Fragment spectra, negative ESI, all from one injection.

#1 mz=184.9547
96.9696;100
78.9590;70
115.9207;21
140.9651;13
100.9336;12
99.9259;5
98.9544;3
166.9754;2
Reads as inorganic or metal-containing ion. (p = 0.80) The spectrum may be mixed. Eluted at 11.0 min. Collision energy 40.

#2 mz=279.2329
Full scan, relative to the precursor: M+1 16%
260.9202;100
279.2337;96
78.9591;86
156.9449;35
Tentative composition C18H31O2-. Some main peaks are unassigned, so the spectrum may be mixed. Eluted at 11.0 min. Collision energy 40.

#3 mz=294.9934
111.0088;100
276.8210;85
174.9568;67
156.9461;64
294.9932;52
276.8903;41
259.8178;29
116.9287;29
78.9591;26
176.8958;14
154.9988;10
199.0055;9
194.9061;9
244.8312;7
Reads as inorganic or metal-containing ion. (p = 0.65) The spectrum may be mixed. Eluted at 11.0 min. Collision energy 40.

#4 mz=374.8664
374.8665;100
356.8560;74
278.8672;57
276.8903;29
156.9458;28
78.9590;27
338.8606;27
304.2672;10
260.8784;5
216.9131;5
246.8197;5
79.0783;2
Reads as inorganic or metal-containing ion. (p = 0.80). Eluted at 11.0 min. Collision energy 40.

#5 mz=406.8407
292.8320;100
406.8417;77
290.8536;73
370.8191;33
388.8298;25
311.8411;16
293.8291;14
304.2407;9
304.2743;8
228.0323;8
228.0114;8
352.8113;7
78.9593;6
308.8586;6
Reads as inorganic or metal-containing ion. (p = 0.80). Eluted at 11.0 min. Collision energy 40.

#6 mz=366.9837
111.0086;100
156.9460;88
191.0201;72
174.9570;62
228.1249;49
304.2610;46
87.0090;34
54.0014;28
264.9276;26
Tentative composition C7H13O13P2-. (p = 0.89). Eluted at 11.1 min. Collision energy 40.
Fragment ions: 191.0201 C6H7O7-; 174.9570 CH5O6P2-; 156.9460 CH3O5P2-; 111.0086 C5H3O3-; 87.0090 C3H3O3-

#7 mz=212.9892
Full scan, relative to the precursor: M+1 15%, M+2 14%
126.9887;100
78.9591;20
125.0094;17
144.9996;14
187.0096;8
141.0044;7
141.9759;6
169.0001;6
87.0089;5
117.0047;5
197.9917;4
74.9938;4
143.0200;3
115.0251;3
Losses from the precursor: C3H2O3 to 126.9887. Eluted at 11.1 min. Collision energy 40.

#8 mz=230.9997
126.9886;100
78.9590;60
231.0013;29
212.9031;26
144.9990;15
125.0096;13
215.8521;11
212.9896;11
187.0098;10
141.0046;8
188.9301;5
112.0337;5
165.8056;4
Losses from the precursor: H2O to 212.9896, C3H2O3 to 144.9990. Eluted at 11.1 min. Collision energy 40.

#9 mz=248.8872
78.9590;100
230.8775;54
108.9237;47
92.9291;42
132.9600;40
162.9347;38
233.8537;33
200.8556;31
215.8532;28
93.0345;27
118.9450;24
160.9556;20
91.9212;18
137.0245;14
Reads as inorganic or metal-containing ion. (p = 0.80) The spectrum may be mixed. Eluted at 11.1 min. Collision energy 40.

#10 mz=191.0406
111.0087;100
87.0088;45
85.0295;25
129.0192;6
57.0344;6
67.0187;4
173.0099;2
Not annotated. The spectrum may be mixed. Eluted at 11.1 min. Collision energy 40.

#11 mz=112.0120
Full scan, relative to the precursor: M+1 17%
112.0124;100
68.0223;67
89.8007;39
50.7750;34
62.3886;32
Tentative composition C5H3O3-. The selected precursor is its M+1 isotope peak. Eluted at 11.1 min. Collision energy 40.

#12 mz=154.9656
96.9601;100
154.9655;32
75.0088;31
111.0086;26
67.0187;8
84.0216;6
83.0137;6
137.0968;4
Likely 2-(sulfooxy)acetic acid, O=C(O)COS(=O)(=O)O (C2H4O6S, [M-H]-). Likely class: Organic sulfuric acids and derivatives. (p = 0.77) The spectrum may be mixed. Eluted at 11.1 min. Collision energy 40.
Possible structures for C2H4O6S [M-H]- (probability): 2-(sulfooxy)acetic acid, O=C(O)COS(=O)(=O)O 0.77; not listed 0.23
Fragment ions: 154.9655 C2H3O6S- precursor; 96.9601 HO4S- hydrogen sulfate; 75.0088 C2H3O3- loss of SO3

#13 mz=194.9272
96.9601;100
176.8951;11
Reads as inorganic or metal-containing ion. (p = 0.80). Eluted at 11.1 min. Collision energy 40.

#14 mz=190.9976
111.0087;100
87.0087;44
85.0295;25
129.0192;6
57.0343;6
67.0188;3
No annotation. The spectrum may be mixed. Eluted at 11.1 min. Collision energy 40.

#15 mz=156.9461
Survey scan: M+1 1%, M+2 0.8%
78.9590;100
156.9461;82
Reads as inorganic or metal-containing ion. This scan alone may not settle the call. (p = 0.78). Eluted at 11.1 min. Collision energy 40.

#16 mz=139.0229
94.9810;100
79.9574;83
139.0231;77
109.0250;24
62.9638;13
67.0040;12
Reads as inorganic or metal-containing ion. (p = 0.65) The spectrum may be mixed. Eluted at 11.1 min. Collision energy 40.

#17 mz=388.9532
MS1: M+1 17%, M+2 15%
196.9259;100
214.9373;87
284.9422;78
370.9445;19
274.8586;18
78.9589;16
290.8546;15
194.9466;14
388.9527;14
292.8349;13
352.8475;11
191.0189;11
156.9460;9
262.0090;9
Reads as inorganic or metal-containing ion. (p = 0.65). Eluted at 11.1 min. Collision energy 40.

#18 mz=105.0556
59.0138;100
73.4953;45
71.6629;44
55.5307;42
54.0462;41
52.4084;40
Tentative composition C4H9O3-. Another ion of the same compound would help confirm this. Some main peaks are unassigned, so the spectrum may be mixed. Eluted at 11.1 min. Collision energy 40.

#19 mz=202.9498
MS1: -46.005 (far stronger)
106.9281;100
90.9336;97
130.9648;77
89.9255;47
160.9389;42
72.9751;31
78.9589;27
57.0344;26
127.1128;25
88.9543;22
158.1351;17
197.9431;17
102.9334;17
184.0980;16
Reads as inorganic or metal-containing ion. (p = 0.65). Eluted at 11.1 min. Collision energy 40.

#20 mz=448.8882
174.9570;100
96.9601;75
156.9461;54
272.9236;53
Reads as inorganic or metal-containing ion. (p = 0.80). Eluted at 11.1 min. Collision energy 40.

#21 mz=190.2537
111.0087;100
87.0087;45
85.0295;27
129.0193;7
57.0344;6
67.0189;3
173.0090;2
No annotation. Eluted at 11.2 min. Collision energy 40.

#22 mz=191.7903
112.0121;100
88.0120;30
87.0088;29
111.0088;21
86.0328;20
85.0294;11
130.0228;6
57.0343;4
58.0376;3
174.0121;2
Unknown. The spectrum may be mixed. Eluted at 11.2 min. Collision energy 40.

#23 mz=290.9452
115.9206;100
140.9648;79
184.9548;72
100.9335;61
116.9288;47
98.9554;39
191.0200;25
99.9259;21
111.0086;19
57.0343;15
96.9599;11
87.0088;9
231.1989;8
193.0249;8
Reads as inorganic or metal-containing ion. (p = 0.80). Eluted at 11.2 min. Collision energy 40.

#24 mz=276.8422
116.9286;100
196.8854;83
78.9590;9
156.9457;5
Reads as inorganic or metal-containing ion. (p = 0.80). Eluted at 11.2 min. Collision energy 40.

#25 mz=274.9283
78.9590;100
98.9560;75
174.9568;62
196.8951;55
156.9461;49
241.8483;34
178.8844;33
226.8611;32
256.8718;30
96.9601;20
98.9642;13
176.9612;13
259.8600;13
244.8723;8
Reads as inorganic or metal-containing ion. (p = 0.80) The spectrum may be mixed. Eluted at 11.2 min. Collision energy 40.

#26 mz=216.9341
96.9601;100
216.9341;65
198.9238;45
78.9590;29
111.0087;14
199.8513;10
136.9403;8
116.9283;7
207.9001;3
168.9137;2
Reads as inorganic or metal-containing ion. (p = 0.80) The spectrum may be mixed. Eluted at 11.2 min. Collision energy 40.

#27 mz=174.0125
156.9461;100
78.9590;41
Tentative composition C6H5O6-. The selected precursor is its M+1 isotope peak. The spectrum may be mixed. Eluted at 11.2 min. Collision energy 40.

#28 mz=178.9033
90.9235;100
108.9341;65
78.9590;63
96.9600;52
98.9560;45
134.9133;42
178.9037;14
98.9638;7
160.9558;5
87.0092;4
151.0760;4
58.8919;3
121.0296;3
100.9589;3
Reads as inorganic or metal-containing ion. (p = 0.80). Eluted at 11.2 min. Collision energy 40.

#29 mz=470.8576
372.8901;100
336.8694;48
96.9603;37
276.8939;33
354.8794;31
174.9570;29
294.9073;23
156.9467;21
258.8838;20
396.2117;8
Reads as inorganic or metal-containing ion. (p = 0.65). Eluted at 11.3 min. Collision energy 40.

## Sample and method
Mass spectrometer: Thermo Q Exactive HF-X Orbitrap
Preparation in this study: Serum extracted with 10 volumes ice-cold 80% methanol with 13C6-hippuric acid internal standard; HILIC (SeQuant ZIC-pHILIC) LC-MS on Q Exactive HF-X, full MS with polarity switching; pooled QC with data-dependent MS/MS.
Study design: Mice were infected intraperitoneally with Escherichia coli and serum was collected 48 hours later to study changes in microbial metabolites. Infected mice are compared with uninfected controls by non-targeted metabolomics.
Run type: pooled QC
Method: negative ion data-dependent MS/MS
Run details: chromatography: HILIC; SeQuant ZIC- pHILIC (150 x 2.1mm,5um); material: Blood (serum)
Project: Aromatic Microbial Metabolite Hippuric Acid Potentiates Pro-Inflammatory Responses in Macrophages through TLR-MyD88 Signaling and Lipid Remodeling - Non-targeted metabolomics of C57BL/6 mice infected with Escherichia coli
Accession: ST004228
